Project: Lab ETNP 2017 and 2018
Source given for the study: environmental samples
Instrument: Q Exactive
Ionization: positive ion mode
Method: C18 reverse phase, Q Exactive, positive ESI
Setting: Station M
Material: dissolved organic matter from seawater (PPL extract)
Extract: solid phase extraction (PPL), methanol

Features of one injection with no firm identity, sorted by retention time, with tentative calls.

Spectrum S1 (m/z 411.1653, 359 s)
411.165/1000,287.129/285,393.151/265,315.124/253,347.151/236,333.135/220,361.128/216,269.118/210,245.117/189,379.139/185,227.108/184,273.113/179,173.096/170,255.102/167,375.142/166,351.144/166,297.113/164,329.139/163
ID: Neutral losses: CH4O to 379.139, C2H4O2 to 351.144. Fragment formulas: 379.139 C19H23O8+, 361.128 C19H21O7+, 315.124 C18H19O5+, 269.118 C17H17O3+, 245.117 C15H17O3+, 227.108 C15H15O2+. C20H27O9+; most likely C20H26O9 as [M+H]+. No structure assigned. Estimated probability 0.92.

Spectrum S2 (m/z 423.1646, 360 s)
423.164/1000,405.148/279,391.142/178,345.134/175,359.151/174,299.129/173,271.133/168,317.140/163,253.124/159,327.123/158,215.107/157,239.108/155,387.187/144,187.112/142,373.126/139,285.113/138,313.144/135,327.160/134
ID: Main product ions: 359.151 C20H23O6+, 345.134 C19H21O6+, 327.123 C19H19O5+, 317.140 C18H21O5+, 299.129 C18H19O4+, 271.133 C17H19O3+. Best ion formula, uncertain: C21H27O9+. Estimated probability 0.78.

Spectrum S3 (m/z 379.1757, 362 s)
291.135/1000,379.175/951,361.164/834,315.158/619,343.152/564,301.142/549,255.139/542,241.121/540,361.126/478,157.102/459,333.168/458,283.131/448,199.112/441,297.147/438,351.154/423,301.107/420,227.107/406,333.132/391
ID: Neutral losses: C6H12O6 to 199.112. The ion is C20H27O7+. A better scan would help confirm this.

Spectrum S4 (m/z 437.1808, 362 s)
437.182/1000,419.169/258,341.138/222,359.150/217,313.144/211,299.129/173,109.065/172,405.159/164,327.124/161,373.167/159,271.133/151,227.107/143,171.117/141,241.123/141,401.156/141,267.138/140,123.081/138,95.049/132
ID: Fragments: 359.150 C20H23O6+, 341.138 C20H21O5+, 327.124 C19H19O5+, 313.144 C19H21O4+, 299.129 C18H19O4+, 109.065 C7H9O+. C22H29O9+; most likely C22H28O9 as [M+H]+. No structure assigned. Estimated probability 0.92.

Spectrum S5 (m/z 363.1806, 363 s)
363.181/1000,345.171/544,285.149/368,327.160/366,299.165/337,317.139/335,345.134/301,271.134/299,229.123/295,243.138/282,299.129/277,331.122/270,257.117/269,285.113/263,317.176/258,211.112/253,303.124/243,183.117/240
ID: Neutral losses: H2O to 345.171, 2 H2O to 327.160, C2H6O to 317.139, CH2O2 + H2O to 299.165. The ion is C20H27O6+. A better scan would help confirm this. Estimated probability 0.97.

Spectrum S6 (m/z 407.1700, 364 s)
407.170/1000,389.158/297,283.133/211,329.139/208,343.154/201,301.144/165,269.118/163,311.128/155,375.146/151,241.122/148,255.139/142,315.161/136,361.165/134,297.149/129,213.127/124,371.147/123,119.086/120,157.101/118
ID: Neutral losses: H2O to 389.158, CH2O2 to 361.165, CH2O2 + H2O to 343.154. Peaks explained: 343.154 C20H23O5+, 329.139 C19H21O5+, 311.128 C19H19O4+, 301.144 C18H21O4+, 283.133 C18H19O3+, 269.118 C17H17O3+. C21H27O8+; most likely C21H26O8 as [M+H]+. No structure assigned. Estimated probability 0.90.

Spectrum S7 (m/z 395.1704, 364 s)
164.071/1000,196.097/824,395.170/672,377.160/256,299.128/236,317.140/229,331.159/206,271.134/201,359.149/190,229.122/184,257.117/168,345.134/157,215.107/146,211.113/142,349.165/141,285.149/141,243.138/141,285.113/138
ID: Neutral losses: H2O to 377.160, 2 H2O to 359.149, CH2O2 to 349.165, C6H12O6 to 215.107. Peaks explained: 377.160 C20H25O7+, 359.149 C20H23O6+, 317.140 C18H21O5+, 299.128 C18H19O4+, 271.134 C17H19O3+, 229.122 C15H17O2+. C20H27O8+; most likely C20H26O8 as [M+H]+. No structure assigned. Estimated probability 0.98.

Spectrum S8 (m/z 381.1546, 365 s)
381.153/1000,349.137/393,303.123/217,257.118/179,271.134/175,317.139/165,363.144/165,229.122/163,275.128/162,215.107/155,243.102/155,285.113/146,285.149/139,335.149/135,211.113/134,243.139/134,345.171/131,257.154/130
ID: Neutral losses: H2O to 363.144, CH2O2 to 335.149, CH2O2 + H2O to 317.139. Fragments: 363.144 C19H23O7+, 317.139 C18H21O5+, 303.123 C17H19O5+, 271.134 C17H19O3+, 257.118 C16H17O3+, 229.122 C15H17O2+. C19H25O8+; most likely C19H24O8 as [M+H]+. No structure assigned. Estimated probability 0.91.

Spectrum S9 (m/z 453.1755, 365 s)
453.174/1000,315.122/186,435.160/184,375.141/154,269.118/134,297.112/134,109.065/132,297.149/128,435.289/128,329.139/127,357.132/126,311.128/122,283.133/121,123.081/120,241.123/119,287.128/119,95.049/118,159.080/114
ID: Fragments: 315.122 C18H19O5+, 269.118 C17H17O3+. Best ion formula, uncertain: C22H29O10+. Estimated probability 0.80.
Candidates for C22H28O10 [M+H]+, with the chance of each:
- CC(=O)OC1C(C)C2(O)C(O)C(=O)OC3CC4C(C)=CC(=O)C(O)C4(C)C4C1(O)OCC342: 13%
- other: 87%

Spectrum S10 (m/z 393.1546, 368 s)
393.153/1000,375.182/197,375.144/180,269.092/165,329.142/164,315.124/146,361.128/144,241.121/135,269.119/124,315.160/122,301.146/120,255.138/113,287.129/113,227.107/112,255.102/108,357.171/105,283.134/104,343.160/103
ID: Neutral losses: H2O to 375.144, CH4O to 361.128. Best ion formula, uncertain: C20H25O8+. Estimated probability 0.82.
Candidates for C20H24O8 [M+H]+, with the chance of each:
- CC1=CC(=O)C(O)C2(C)C1CC1OC(=O)C(C)C(CC(=O)O)C13COC(=O)C23: 18%
- other: 82%

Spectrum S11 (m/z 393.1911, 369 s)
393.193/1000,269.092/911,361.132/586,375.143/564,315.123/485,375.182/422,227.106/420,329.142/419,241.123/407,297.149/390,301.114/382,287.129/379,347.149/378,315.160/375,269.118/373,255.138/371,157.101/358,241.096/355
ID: Neutral losses: H2O to 375.182, C2H6O to 347.149. Main product ions: 375.182 C21H27O6+, 315.123 C18H19O5+, 297.149 C19H21O3+, 287.129 C17H19O4+, 241.123 C16H17O2+, 227.106 C15H15O2+. C21H29O7+; most likely C21H28O7 as [M+H]+. No structure assigned. Estimated probability 0.74.

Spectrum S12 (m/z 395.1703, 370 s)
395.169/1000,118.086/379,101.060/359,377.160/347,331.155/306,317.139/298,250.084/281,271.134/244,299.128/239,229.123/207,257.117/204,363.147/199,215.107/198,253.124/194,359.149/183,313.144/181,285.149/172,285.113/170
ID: Neutral losses: H2O to 377.160, 2 H2O to 359.149, CH2O2 + H2O to 331.155, C6H12O6 to 215.107. Assigned ions: 377.160 C20H25O7+, 331.155 C19H23O5+, 317.139 C18H21O5+, 101.060 C5H9O2+. C20H27O8+; most likely C20H26O8 as [M+H]+. No structure assigned. Estimated probability 0.89.

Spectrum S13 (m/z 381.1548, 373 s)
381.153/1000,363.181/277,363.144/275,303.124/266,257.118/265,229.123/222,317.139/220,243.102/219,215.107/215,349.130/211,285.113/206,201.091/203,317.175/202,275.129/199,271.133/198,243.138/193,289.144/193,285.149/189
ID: Neutral losses: H2O to 363.144, CH4O to 349.130, CH2O2 + H2O to 317.139, C6H12O6 to 201.091. Fragments: 363.144 C19H23O7+, 303.124 C17H19O5+. C19H25O8+; most likely C19H24O8 as [M+H]+. No structure assigned. Estimated probability 0.90.

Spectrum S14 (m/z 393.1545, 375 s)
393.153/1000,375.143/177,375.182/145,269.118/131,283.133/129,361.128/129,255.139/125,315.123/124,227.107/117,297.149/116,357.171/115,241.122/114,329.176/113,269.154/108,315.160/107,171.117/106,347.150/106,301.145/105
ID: Neutral losses: H2O to 375.143, CH4O to 361.128. C20H25O8+; most likely C20H24O8 as [M+H]+. No structure assigned. A better scan would help confirm this. Estimated probability 0.77.
Candidates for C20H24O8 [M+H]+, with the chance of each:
- COC(=O)C(C)C1OC(=O)C=C2C1C(O)C1OC(=O)C3(C)CC4OC4C2(C)C13 (in silico): 11%
- CC1=CC(=O)C(O)C2(C)C1CC1OC(=O)C(C)C(CC(=O)O)C13COC(=O)C23: 3%
- other: 86%

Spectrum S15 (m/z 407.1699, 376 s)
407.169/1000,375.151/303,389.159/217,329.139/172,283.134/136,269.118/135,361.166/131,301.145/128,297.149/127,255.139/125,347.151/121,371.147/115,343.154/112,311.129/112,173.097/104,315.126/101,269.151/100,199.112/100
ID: Neutral losses: H2O to 389.159, CH2O2 + H2O to 343.154. Assigned ions: 389.159 C21H25O7+, 329.139 C19H21O5+. C21H27O8+; most likely C21H26O8 as [M+H]+. No structure assigned. Estimated probability 0.91.

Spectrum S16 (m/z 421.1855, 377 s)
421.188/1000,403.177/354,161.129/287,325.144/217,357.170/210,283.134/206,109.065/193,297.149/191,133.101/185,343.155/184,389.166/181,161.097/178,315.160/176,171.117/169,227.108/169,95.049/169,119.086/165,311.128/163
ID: Neutral losses: CH2O2 + H2O to 357.170. Peaks explained: 403.177 C22H27O7+, 357.170 C21H25O5+, 325.144 C20H21O4+, 297.149 C19H21O3+, 283.134 C18H19O3+, 109.065 C7H9O+. C22H29O8+; most likely C22H28O8 as [M+H]+. No structure assigned. Estimated probability 0.83.

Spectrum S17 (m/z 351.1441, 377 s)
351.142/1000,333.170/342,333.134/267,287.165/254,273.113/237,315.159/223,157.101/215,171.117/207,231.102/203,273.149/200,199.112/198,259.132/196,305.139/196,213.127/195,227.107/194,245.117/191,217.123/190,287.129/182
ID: Neutral losses: H2O to 333.134, CH2O2 to 305.139, CH2O2 + H2O to 287.129. Fragments: 333.134 C18H21O6+, 273.113 C16H17O4+, 157.101 C12H13+. The ion is C18H23O7+. May be an in-source fragment. Estimated probability 1.00.

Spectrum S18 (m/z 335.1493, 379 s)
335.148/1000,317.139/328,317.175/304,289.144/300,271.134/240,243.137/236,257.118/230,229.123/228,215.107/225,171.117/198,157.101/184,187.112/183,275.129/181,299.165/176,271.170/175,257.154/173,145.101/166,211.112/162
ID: Neutral losses: H2O to 317.139, CH2O2 to 289.144, C2H4O2 to 275.129, CH2O2 + H2O to 271.134. Main product ions: 317.139 C18H21O5+, 289.144 C17H21O4+. C18H23O6+; most likely C18H22O6 as [M+H]+. No structure assigned. Estimated probability 0.75.

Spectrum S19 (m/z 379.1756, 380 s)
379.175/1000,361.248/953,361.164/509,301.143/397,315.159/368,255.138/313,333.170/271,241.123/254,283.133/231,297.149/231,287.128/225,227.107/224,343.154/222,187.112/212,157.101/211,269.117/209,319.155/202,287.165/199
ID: Neutral losses: H2O to 361.164, 2 H2O to 343.154, CH2O2 to 333.170, CH2O2 + H2O to 315.159. Peaks explained: 361.164 C20H25O6+, 315.159 C19H23O4+, 301.143 C18H21O4+, 255.138 C17H19O2+. C20H27O7+; most likely C20H26O7 as [M+H]+. No structure assigned. Estimated probability 0.97.

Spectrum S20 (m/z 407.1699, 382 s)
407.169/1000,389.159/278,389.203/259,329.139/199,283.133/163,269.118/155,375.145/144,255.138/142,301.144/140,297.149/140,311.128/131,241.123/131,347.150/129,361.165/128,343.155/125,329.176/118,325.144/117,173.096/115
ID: Neutral losses: H2O to 389.159, CH2O2 to 361.165, CH2O2 + H2O to 343.155. Peaks explained: 389.159 C21H25O7+, 375.145 C20H23O7+, 329.139 C19H21O5+, 283.133 C18H19O3+, 269.118 C17H17O3+, 255.138 C17H19O2+. C21H27O8+; most likely C21H26O8 as [M+H]+. No structure assigned. Estimated probability 0.85.

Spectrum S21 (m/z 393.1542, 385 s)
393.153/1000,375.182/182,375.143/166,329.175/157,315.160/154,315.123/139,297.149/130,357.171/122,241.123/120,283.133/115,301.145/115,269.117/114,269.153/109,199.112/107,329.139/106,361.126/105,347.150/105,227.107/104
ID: Neutral losses: H2O to 375.143, CH2O2 + H2O to 329.139. Peaks explained: 375.143 C20H23O7+, 315.160 C19H23O4+, 315.123 C18H19O5+, 297.149 C19H21O3+, 283.133 C18H19O3+, 241.123 C16H17O2+. C20H25O8+; most likely C20H24O8 as [M+H]+. No structure assigned. Estimated probability 0.85.

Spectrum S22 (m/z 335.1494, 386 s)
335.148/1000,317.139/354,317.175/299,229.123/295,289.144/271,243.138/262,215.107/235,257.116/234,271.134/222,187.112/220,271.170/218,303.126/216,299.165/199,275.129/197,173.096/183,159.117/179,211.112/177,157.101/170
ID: Neutral losses: H2O to 317.139, CH2O2 to 289.144, C2H4O2 to 275.129, CH2O2 + H2O to 271.134. Peaks explained: 317.139 C18H21O5+, 289.144 C17H21O4+, 243.138 C16H19O2+, 229.123 C15H17O2+. C18H23O6+; most likely C18H22O6 as [M+H]+. No structure assigned. Estimated probability 0.73.

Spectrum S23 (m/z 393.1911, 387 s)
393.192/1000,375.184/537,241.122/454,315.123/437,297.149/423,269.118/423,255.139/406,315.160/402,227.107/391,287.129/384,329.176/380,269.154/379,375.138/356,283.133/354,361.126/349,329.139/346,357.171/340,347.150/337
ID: Neutral losses: 2 H2O to 357.171, C2H6O to 347.150, CH2O2 + H2O to 329.176. Peaks explained: 315.123 C18H19O5+, 297.149 C19H21O3+, 241.122 C16H17O2+. C21H29O7+; most likely C21H28O7 as [M+H]+. No structure assigned. Estimated probability 0.89.

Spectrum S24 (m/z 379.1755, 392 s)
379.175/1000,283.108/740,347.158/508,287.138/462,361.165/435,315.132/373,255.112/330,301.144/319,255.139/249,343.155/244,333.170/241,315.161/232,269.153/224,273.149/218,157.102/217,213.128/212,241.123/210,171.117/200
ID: Neutral losses: H2O to 361.165, 2 H2O to 343.155, CH2O2 to 333.170. Fragments: 361.165 C20H25O6+, 301.144 C18H21O4+, 255.139 C17H19O2+. C20H27O7+; most likely C20H26O7 as [M+H]+. No structure assigned. Estimated probability 0.93.

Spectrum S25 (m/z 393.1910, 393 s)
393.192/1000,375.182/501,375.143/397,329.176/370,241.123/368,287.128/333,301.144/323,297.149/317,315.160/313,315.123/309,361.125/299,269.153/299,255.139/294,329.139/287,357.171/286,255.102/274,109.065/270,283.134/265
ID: Neutral losses: 2 H2O to 357.171, CH2O2 + H2O to 329.176. Peaks explained: 375.182 C21H27O6+, 329.176 C20H25O4+. C21H29O7+; most likely C21H28O7 as [M+H]+. No structure assigned. Estimated probability 0.89.
